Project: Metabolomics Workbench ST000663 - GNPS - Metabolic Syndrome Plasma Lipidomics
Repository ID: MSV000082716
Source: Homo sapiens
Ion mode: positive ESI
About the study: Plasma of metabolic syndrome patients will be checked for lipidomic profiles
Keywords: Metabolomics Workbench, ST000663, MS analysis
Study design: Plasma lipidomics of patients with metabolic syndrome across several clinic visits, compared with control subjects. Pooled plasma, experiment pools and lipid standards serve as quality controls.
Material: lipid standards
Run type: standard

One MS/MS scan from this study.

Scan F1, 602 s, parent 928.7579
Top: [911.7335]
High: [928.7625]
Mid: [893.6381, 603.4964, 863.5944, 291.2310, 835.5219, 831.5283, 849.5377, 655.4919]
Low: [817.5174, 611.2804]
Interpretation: Ion formula probably C57H102NO8+. The call may need more than this one scan.
Assigned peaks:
m/z 928.7625 C57H102NO8+ (precursor)
m/z 911.7335 C57H99O8+ (NH3 lost)
m/z 655.4919 C41H67O6+
m/z 603.4964 C38H67O5+
m/z 291.2310 C19H31O2+
